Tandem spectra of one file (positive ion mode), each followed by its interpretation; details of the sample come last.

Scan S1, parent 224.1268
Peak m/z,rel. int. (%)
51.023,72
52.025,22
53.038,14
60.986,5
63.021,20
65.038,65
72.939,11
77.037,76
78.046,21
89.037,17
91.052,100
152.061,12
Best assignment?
The ion is C12H18NO3+. A better scan would help confirm this. (p = 0.98). Retention time: 0.1 min.
Annotated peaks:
- 51.023: C4H3+
- 53.038: C4H5+
- 65.038: C5H5+
- 89.037: C7H5+
- 91.052: C7H7+

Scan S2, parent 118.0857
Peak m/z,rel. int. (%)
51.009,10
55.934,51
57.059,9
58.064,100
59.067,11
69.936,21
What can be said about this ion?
Best ion formula, uncertain: C5H12NO2+. (p = 0.85). Retention time: 0.4 min.
Annotated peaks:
- 58.064: C3H8N+ (loss of C2H4O2)

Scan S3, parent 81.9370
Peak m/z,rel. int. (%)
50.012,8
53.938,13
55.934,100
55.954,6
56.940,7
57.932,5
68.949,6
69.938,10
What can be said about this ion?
Reads as inorganic or metal-containing ion. (p = 0.80). Retention time: 0.4 min.

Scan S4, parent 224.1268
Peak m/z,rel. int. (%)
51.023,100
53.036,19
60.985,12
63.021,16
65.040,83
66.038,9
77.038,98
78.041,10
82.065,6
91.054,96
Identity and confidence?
The ion is C12H18NO3+. A better scan would help confirm this. (p = 0.97). Retention time: 0.5 min.
Annotated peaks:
- 51.023: C4H3+
- 63.021: C5H3+
- 65.040: C5H5+
- 77.038: C6H5+
- 82.065: C5H8N+
- 91.054: C7H7+

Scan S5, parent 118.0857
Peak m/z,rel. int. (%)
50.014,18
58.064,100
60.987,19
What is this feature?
The ion is C5H12NO2+. (p = 0.98). Retention time: 0.5 min.
Annotated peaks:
- 58.064: C3H8N+ (loss of C2H4O2)

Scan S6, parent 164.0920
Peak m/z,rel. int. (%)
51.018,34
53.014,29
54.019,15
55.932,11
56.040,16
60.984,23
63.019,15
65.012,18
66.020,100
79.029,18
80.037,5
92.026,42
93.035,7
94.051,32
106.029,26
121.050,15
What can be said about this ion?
[M+H]+ of C7H9N5; best candidate, uncertain: 6-dimethylaminopurine, CN(C)c1ncnc2nc[nH]c12. A better scan would help confirm this. (p = 0.53). Retention time: 0.5 min.
Structure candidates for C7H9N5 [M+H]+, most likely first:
- 0.53 6-dimethylaminopurine, CN(C)c1ncnc2nc[nH]c12
- 0.47 not listed
Annotated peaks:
- 53.014: C2HN2+
- 65.012: C3HN2+ (loss of C4H9N3)
- 79.029: C4H3N2+ (loss of C3H7N3)
- 121.050: C5H5N4+ (loss of C2H5N)

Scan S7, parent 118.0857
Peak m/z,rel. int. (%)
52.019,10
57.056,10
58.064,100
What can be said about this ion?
The ion is C5H12NO2+. (p = 1.00). Retention time: 0.8 min.
Annotated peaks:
- 52.019: C3H2N+ (loss of C2H10O2)
- 58.064: C3H8N+ (loss of C2H4O2)

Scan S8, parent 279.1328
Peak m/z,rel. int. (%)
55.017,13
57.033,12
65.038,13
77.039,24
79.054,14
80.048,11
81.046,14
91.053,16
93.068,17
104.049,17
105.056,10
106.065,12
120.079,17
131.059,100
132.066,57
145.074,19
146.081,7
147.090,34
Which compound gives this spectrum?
[M+H]+ of C14H18N2O4, probably alpha-ribazole, Cc1cc2ncn(C3OC(CO)C(O)C3O)c2cc1C. Likely class: Nucleoside and nucleotide analogues. (p = 0.76). Retention time: 0.9 min.
Structure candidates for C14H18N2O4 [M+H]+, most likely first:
- 0.76 alpha-ribazole, Cc1cc2ncn(C3OC(CO)C(O)C3O)c2cc1C
- 0.04 2-(5,6-dimethylbenzimidazol-1-yl)oxane-3,4,5-triol, Cc1cc2ncn(C3OCC(O)C(O)C3O)c2cc1C
- 0.20 not listed
Annotated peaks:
- 55.017: C3H3O+
- 57.033: C3H5O+
- 65.038: C5H5+
- 77.039: C6H5+ phenyl
- 79.054: C6H7+
- 80.048: C5H6N+
- 81.046: C4H5N2+
- 91.053: C7H7+
- 93.068: C7H9+
- 104.049: C7H6N+
- 106.065: C7H8N+
- 120.079: C8H10N+
- 131.059: C8H7N2+
- 132.066: C5H10NO3+
- 145.074: C9H9N2+ from *n1cnc2cc(C)c(C)cc21
- 146.081: C6H12NO3+
- 147.090: C9H11N2+ from *n1cnc2cc(C)c(C)cc21

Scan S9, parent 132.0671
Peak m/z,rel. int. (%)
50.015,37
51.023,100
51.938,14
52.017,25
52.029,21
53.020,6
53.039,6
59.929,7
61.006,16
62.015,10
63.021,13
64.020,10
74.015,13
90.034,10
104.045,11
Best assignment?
Small ions: 90.034 C6H4N+, 53.039 C4H5+. Retention time: 1.0 min.

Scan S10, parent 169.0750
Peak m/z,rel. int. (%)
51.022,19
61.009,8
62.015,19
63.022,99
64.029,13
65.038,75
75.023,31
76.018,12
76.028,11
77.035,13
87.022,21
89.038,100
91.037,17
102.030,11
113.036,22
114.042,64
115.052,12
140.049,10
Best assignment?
[M+H]+ of C11H8N2; best candidate, uncertain: Norharman, c1ccc2c(c1)[nH]c1cnccc12. (p = 0.52). Retention time: 1.1 min.
Structure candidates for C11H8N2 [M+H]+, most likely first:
- 0.52 Norharman, c1ccc2c(c1)[nH]c1cnccc12
- 0.04 C1=Cc2c[nH]c3cccc(c23)C=N1
- 0.44 not listed
Annotated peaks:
- 51.022: C4H3+
- 63.022: C5H3+
- 65.038: C5H5+
- 89.038: C7H5+ (loss of C4H4N2)
- 140.049: C10H6N+ (loss of CH3N)

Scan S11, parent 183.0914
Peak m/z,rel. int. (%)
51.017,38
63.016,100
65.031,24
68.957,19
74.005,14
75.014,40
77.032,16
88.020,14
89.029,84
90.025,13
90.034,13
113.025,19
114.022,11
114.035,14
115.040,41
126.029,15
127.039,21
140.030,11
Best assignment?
Best ion formula, uncertain: C12H11N2+. A better scan would help confirm this. Much of the strong signal is not assigned to this ion. Retention time: 1.1 min.

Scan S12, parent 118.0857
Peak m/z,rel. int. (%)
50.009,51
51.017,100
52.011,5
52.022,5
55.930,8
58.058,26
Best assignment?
The ion is C5H12NO2+. A better scan would help confirm this. Much of the strong signal is not assigned to this ion. Retention time: 1.1 min.

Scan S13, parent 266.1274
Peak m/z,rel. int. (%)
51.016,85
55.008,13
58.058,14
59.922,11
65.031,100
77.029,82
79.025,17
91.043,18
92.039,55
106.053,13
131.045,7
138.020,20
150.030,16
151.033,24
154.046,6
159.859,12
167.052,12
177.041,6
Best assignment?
Best ion formula, uncertain: C16H16N3O+. A better scan would help confirm this. Much of the strong signal is not assigned to this ion. Retention time: 1.2 min.

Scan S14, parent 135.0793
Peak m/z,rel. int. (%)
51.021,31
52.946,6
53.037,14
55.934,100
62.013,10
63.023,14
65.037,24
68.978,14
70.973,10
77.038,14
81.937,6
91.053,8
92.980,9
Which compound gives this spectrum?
Best ion formula, uncertain: C9H11O+. Another ion of the same compound would help confirm this. Much of the strong signal is not assigned to this ion. Retention time: 1.2 min.

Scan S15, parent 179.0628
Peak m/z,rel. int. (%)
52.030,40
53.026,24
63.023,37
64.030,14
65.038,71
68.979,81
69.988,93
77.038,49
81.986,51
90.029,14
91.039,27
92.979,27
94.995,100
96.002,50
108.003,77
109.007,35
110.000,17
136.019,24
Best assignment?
[M+H]+ of C9H10N2S; best candidate, uncertain: N,N-dimethyl-1,3-benzothiazol-2-amine, CN(C)c1nc2ccccc2s1. (p = 0.61). Retention time: 1.2 min.
Structure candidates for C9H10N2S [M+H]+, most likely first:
- 0.61 N,N-dimethyl-1,3-benzothiazol-2-amine, CN(C)c1nc2ccccc2s1
- 0.39 not listed
Annotated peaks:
- 63.023: C5H3+
- 65.038: C5H5+
- 68.979: C3HS+
- 77.038: C6H5+
- 94.995: C5H3S+ (loss of C4H8N2)

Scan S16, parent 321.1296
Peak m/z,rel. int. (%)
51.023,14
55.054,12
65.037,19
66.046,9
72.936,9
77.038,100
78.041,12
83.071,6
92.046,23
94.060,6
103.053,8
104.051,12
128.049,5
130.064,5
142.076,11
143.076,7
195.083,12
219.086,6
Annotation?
Small ions: 55.054 C4H7+, 51.023 C4H3+. Retention time: 1.3 min.

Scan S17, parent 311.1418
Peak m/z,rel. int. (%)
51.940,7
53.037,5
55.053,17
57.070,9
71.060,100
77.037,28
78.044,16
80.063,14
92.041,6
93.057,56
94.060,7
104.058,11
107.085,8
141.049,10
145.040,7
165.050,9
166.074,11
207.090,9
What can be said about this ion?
Small ions: 71.060 C3H7N2+, 57.070 C4H9+, 55.053 C4H7+. Formula candidates: C15H23N2O3S+ 0.26. Retention time: 1.3 min.

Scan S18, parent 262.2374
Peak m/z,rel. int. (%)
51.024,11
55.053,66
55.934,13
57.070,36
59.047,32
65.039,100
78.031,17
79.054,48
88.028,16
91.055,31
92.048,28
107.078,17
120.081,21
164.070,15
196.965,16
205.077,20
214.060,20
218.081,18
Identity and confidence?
The ion is C14H32NO3+. A better scan would help confirm this. (p = 0.94). Retention time: 1.4 min.
Annotated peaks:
- 51.024: C4H3+
- 55.053: C4H7+
- 57.070: C4H9+
- 65.039: C5H5+
- 79.054: C6H7+
- 91.055: C7H7+

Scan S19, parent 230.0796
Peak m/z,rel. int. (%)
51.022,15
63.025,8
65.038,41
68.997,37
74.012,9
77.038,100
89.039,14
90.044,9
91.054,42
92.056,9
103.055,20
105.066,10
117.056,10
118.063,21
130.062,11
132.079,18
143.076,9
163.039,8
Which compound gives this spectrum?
Best ion formula, uncertain: C13H12NO3+. (p = 0.51). Retention time: 1.4 min.
Annotated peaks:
- 51.022: C4H3+
- 65.038: C5H5+
- 68.997: C3HO2+
- 77.038: C6H5+
- 89.039: C7H5+
- 91.054: C7H7+
- 103.055: C8H7+
- 118.063: C8H8N+
- 132.079: C9H10N+ (loss of C4H2O3)
- 163.039: C9H7O3+ (loss of C4H5N)

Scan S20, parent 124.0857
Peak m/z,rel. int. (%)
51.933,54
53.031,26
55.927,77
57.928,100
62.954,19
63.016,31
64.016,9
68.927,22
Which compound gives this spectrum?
Reads as inorganic or metal-containing ion. A better scan would help confirm this. (p = 0.76). Retention time: 1.4 min.

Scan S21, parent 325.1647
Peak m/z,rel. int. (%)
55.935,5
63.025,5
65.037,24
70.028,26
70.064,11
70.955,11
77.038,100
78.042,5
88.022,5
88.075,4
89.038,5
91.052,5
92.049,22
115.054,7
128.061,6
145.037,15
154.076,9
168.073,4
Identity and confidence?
Ion C18H21N4O2+, likely [M+H]+ of C18H20N4O2; structure open. (p = 0.83). Retention time: 1.5 min.
Annotated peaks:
- 65.037: C5H5+
- 70.028: C3H4NO+
- 70.064: C4H8N+
- 77.038: C6H5+
- 88.075: C4H10NO+
- 89.038: C7H5+
- 91.052: C7H7+
- 92.049: C6H6N+
- 115.054: C9H7+

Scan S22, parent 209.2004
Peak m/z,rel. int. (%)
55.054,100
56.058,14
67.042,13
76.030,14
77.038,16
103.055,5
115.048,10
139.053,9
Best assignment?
The ion is C13H25N2+. A better scan would help confirm this. (p = 0.97). Retention time: 1.5 min.
Annotated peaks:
- 55.054: C4H7+
- 77.038: C6H5+
- 103.055: C8H7+

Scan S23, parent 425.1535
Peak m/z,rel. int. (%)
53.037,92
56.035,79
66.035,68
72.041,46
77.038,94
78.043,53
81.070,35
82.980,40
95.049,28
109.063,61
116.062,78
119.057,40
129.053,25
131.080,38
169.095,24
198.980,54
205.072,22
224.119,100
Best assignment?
Small ions: 131.080 C5H11N2O2+, 81.070 C6H9+, 66.035 C4H4N+. Formula candidates: C13H26N6O8P+ 0.12. Retention time: 1.6 min.

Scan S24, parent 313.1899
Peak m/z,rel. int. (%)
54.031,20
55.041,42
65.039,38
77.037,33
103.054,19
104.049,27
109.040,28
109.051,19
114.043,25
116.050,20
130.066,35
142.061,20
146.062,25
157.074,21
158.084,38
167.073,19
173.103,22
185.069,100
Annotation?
Best ion formula, uncertain: C19H25N2O2+. (p = 0.59). Retention time: 1.6 min.
Annotated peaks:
- 65.039: C5H5+
- 77.037: C6H5+
- 103.054: C8H7+
- 104.049: C7H6N+
- 109.040: C5H5N2O+
- 116.050: C8H6N+
- 130.066: C9H8N+
- 157.074: C10H9N2+
- 185.069: C11H9N2O+

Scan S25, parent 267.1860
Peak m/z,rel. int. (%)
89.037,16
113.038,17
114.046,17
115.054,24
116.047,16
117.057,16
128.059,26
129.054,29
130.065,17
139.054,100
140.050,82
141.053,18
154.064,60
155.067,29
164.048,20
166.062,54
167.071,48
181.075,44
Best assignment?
Probably not a sample metabolite as such: calcium adduct ion, CaC14H29NO+. (p = 0.55). Retention time: 1.7 min.

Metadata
Source: Antarctic bacteria
Instrument: Agilent QTOF
Sample: medium: ISP4
Data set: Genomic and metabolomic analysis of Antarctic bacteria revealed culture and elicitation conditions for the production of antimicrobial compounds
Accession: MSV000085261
